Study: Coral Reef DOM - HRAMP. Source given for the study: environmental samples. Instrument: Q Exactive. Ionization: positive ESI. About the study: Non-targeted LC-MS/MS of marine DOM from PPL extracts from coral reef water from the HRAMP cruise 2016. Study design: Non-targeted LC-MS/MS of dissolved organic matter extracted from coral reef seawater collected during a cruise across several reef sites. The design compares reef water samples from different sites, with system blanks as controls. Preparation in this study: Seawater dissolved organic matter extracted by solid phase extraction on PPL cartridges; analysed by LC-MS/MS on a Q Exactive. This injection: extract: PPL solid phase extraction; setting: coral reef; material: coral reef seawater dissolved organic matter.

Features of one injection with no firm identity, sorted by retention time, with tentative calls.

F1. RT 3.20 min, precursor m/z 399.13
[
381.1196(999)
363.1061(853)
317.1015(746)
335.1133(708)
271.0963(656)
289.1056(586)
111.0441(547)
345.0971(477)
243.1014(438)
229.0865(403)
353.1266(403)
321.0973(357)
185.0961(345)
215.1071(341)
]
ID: Probably not a sample metabolite as such: calcium adduct ion, CaC15H28O8Na+. Confidence 0.84.

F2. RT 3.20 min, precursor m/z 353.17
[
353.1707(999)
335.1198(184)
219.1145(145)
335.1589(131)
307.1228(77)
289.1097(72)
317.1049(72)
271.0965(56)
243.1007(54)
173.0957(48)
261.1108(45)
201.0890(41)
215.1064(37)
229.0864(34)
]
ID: Unassigned.

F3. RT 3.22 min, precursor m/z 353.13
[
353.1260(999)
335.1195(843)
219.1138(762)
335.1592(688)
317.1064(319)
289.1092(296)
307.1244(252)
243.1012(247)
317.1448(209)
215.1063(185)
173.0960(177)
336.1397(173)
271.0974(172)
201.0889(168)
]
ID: Probably not a sample metabolite as such: calcium adduct ion, CaC16H26N2O2Cl+. Confidence 0.68.

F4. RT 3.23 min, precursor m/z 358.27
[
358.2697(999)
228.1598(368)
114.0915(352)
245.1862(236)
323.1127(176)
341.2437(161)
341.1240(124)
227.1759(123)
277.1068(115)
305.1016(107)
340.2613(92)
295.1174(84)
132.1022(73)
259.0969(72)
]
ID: Fragments with one fitting formula: 132.1022 C6H14NO2+, 114.0915 C6H12NO+.

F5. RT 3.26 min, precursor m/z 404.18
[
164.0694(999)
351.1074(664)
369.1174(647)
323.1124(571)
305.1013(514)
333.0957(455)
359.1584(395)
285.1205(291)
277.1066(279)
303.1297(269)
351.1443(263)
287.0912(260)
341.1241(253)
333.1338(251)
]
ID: Reads as metal adduct ion. Confidence 0.65.

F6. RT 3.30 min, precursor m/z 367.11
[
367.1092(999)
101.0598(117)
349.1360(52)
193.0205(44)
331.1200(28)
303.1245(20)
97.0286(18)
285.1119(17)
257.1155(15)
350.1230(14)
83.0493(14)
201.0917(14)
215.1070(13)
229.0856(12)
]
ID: Fragments with one fitting formula: 101.0598 C5H9O2+, 97.0286 C5H5O2+, 83.0493 C5H7O+.

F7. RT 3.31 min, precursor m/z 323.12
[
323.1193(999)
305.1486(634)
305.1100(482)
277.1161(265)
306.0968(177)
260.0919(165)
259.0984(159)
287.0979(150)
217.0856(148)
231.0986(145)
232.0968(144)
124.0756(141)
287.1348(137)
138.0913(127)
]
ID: Fragments with one fitting formula: 138.0913 C8H12NO+, 124.0756 C7H10NO+.

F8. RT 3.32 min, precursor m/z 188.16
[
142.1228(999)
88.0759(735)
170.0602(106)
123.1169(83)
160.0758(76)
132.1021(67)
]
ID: Not annotated.

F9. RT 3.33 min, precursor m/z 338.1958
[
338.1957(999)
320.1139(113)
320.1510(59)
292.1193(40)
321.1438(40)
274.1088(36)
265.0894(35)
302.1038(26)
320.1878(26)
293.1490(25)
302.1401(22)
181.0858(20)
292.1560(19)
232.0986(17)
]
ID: No annotation.

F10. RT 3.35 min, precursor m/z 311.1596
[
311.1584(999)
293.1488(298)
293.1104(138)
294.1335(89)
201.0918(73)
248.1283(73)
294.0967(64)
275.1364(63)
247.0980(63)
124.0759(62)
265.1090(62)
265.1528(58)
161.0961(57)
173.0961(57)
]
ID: Fragments with one fitting formula: 124.0759 C7H10NO+.

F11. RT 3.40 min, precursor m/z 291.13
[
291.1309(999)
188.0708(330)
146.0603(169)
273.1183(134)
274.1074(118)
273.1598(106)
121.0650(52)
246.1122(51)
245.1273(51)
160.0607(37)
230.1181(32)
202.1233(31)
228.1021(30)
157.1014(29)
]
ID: Fragments with one fitting formula: 160.0607 C6H10NO4+, 121.0650 C8H9O+.

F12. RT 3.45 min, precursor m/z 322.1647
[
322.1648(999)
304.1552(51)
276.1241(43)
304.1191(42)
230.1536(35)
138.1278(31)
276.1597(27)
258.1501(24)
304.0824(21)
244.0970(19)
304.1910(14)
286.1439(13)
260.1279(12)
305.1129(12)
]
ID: Fragments with one fitting formula: 138.1278 C9H16N+.

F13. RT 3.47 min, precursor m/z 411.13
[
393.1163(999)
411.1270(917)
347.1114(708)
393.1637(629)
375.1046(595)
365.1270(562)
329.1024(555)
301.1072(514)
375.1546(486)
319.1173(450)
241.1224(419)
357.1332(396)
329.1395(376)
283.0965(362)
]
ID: Probably not a sample metabolite as such: calcium adduct ion, CaC16H28O8Na+. Confidence 0.57.

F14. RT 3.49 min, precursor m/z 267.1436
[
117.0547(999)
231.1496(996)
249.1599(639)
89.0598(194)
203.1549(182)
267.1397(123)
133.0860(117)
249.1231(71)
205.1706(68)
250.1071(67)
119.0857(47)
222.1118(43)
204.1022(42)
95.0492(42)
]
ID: Fragments with one fitting formula: 133.0860 C6H13O3+, 117.0547 C5H9O3+, 89.0598 C4H9O2+.

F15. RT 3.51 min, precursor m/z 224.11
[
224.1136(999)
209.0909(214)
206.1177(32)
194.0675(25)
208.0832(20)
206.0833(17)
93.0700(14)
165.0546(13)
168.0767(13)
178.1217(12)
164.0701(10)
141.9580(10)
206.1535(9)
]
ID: Fragments with one fitting formula: 93.0700 C7H9+.
